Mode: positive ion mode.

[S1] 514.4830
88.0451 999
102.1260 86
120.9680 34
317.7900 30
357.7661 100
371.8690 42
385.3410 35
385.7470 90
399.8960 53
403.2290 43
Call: Ion formula probably C31H64NO4+. Some main peaks are unassigned, so the spectrum may be mixed. tR 51.0 min.

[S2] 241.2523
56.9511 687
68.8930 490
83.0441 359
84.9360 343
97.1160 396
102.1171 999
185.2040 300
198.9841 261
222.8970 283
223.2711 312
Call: No formula scored well. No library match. tR 50.9 min.

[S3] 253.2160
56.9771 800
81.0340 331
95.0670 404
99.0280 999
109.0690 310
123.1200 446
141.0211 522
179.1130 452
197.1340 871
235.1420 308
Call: Ion formula probably C16H29O2+. Some main peaks are unassigned, so the spectrum may be mixed. tR 51.0 min.

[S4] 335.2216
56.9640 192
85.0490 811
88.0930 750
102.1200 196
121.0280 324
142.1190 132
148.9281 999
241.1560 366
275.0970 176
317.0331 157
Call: Ion formula probably C20H31O4+. tR 50.9 min.

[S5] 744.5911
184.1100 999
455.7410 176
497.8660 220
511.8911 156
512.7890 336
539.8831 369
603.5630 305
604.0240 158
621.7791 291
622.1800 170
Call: Ion formula probably C42H83NO7P+. Some main peaks are unassigned, so the spectrum may be mixed. tR 50.9 min.

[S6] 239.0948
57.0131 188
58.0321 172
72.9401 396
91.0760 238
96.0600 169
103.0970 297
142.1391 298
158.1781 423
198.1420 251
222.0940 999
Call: No formula scored well. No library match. tR 51.0 min.

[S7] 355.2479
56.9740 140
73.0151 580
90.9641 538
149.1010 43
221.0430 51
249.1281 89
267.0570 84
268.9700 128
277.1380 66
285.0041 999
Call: Reads as siloxane background ion. This scan alone may not settle the call. (p = 0.93). tR 51.0 min.

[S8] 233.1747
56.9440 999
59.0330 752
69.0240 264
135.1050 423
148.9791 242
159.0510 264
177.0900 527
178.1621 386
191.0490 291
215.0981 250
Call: No formula scored well. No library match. tR 50.9 min.

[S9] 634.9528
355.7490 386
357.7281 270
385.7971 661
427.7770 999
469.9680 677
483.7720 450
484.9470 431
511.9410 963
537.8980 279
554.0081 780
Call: Reads as inorganic or metal-containing ion. (p = 0.65). tR 50.9 min.

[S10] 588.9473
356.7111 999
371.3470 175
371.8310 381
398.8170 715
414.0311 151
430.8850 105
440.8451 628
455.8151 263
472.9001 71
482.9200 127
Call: Reads as inorganic or metal-containing ion. (p = 0.65). tR 50.9 min.

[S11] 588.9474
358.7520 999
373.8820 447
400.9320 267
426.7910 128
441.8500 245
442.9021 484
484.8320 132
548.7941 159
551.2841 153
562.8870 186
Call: Reads as inorganic or metal-containing ion. (p = 0.65). tR 51.0 min.

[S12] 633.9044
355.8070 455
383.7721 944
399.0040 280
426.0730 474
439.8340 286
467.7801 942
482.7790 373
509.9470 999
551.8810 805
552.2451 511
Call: Reads as inorganic or metal-containing ion. (p = 0.65). tR 50.9 min.

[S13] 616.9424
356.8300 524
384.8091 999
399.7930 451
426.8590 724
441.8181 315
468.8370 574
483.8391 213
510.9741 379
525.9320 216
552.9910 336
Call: Reads as inorganic or metal-containing ion. (p = 0.65). tR 51.0 min.

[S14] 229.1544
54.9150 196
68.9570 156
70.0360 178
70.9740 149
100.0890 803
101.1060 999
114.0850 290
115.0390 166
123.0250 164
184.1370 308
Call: Ion formula probably C11H21N2O3+. This scan alone may not settle the call. tR 51.0 min.

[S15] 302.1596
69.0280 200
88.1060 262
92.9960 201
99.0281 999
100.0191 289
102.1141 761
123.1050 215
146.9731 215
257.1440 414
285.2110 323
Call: Composition C14H24NO6+; not identified further. This scan alone may not settle the call. Some main peaks are unassigned, so the spectrum may be mixed. tR 51.0 min.

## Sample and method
Source: Homo sapiens
Mass spectrometer: Orbitrap Eclipse
Material: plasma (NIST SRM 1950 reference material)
Method: MS/MS in quadrupole linear ion trap
Project: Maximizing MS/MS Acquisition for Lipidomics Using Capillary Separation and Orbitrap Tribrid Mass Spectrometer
